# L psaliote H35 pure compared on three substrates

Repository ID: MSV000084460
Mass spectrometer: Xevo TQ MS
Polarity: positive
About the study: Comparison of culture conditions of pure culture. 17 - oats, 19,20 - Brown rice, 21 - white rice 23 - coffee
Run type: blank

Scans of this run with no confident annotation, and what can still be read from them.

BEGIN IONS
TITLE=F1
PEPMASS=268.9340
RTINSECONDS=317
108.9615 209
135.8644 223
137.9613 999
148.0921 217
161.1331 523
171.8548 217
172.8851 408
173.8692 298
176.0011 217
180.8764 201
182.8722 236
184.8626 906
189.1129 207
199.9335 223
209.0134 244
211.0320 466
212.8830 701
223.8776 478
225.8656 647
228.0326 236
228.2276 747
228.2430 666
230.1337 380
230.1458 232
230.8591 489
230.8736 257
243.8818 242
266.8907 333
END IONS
Likely inorganic or metal-containing ion.

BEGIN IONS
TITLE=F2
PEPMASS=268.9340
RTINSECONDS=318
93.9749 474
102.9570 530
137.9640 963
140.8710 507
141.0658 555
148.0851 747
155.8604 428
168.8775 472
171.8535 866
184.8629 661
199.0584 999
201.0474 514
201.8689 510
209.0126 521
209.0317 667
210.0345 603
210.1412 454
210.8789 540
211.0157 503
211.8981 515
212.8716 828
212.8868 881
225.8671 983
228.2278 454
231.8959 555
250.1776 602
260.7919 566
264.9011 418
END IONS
Likely inorganic or metal-containing ion.

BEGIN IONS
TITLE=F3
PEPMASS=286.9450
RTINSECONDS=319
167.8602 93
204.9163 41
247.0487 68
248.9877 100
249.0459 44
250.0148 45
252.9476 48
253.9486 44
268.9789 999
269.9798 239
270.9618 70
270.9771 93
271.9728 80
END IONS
Likely inorganic or metal-containing ion.

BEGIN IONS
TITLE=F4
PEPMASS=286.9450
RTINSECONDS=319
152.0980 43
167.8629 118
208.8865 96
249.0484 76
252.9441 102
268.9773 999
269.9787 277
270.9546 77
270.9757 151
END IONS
Likely inorganic or metal-containing ion.

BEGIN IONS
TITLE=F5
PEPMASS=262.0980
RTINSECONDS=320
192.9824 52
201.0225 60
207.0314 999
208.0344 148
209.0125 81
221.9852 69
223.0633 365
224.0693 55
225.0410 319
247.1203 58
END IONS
Likely siloxane background ion.

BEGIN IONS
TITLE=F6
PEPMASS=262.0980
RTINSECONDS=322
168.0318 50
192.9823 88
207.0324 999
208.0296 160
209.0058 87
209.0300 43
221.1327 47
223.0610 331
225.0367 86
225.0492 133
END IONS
Likely siloxane background ion.

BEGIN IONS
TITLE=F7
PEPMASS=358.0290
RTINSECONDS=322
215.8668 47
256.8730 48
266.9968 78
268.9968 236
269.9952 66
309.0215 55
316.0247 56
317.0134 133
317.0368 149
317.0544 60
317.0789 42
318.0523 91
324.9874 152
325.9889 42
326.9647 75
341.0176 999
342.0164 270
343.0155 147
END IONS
Likely siloxane background ion.

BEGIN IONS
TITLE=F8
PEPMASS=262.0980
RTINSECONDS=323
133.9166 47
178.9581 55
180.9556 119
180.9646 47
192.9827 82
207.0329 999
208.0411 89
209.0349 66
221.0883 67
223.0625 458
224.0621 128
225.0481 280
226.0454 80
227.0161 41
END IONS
Likely siloxane background ion. A better scan would help confirm this.

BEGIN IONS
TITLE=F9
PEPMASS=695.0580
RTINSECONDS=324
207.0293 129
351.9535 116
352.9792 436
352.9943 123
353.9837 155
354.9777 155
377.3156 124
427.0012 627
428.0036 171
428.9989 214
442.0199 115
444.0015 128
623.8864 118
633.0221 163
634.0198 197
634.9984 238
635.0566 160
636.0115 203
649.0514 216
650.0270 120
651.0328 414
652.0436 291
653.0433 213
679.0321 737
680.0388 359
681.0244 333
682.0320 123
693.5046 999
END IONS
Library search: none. No confident formula. Precursor loses CH2O2 to 649.0514.

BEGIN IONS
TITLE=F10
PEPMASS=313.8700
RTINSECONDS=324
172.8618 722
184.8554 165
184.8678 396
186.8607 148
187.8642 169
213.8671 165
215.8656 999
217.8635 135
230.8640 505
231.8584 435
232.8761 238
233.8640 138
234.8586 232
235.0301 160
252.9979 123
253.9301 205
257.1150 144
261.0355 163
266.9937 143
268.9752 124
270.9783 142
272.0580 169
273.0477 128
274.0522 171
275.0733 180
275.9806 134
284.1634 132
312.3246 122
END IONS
Likely inorganic or metal-containing ion.

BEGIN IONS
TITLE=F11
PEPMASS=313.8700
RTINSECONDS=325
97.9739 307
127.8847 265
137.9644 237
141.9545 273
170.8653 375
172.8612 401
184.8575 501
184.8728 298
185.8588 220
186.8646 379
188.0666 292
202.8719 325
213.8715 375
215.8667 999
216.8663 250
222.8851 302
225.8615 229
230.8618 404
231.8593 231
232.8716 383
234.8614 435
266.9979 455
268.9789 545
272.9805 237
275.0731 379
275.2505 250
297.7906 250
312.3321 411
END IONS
Likely inorganic or metal-containing ion.

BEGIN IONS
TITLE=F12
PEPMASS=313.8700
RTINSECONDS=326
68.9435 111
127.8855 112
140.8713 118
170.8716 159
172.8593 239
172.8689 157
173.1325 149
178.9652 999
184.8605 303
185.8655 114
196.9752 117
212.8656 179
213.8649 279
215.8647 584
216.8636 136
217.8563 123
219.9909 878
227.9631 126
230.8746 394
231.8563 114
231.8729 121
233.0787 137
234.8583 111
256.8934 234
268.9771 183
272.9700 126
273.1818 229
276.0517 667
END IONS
Likely inorganic or metal-containing ion.

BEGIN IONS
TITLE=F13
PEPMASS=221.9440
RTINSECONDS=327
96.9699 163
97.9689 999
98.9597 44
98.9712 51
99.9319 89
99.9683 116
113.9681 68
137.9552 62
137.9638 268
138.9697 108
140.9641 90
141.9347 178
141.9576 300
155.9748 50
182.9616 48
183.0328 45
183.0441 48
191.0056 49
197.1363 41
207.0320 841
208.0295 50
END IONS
Likely inorganic or metal-containing ion.

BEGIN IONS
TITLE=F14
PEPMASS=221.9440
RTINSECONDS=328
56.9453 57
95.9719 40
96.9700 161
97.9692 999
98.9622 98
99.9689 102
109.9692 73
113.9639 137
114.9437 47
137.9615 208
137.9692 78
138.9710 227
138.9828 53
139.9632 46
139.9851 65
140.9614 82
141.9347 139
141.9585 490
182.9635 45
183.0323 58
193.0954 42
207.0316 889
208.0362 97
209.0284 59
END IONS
Likely inorganic or metal-containing ion.

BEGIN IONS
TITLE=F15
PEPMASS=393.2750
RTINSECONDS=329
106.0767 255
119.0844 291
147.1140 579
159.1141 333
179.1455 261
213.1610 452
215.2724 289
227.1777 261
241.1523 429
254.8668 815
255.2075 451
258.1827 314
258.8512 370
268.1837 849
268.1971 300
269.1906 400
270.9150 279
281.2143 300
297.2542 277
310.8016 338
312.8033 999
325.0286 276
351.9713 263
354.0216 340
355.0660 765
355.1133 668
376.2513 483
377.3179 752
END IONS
Best ion formula, uncertain: C22H37N2O4+.

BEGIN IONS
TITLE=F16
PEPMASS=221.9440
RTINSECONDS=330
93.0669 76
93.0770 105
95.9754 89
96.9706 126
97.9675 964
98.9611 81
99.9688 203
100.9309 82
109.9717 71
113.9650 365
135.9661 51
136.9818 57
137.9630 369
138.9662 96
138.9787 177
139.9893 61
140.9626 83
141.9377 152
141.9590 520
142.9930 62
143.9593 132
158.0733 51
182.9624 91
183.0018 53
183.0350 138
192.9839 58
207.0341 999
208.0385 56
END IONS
Likely inorganic or metal-containing ion.

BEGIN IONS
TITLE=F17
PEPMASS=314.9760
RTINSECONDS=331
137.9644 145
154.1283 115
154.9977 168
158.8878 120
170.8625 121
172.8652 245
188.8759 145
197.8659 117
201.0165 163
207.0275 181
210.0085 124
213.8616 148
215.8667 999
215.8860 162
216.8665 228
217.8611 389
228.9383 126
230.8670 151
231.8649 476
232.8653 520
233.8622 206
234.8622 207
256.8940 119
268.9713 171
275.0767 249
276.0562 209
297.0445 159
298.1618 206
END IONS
Likely inorganic or metal-containing ion.

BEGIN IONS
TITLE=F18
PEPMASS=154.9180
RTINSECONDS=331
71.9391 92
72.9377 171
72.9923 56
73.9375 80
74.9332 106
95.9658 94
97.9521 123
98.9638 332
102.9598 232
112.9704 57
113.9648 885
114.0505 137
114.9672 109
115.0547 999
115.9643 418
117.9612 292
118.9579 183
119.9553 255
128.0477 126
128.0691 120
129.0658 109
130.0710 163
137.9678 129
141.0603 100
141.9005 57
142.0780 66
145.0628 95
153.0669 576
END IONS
Likely inorganic or metal-containing ion.

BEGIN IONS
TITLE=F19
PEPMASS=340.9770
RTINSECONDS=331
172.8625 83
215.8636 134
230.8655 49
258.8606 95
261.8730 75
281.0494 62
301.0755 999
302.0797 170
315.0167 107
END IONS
Likely inorganic or metal-containing ion.
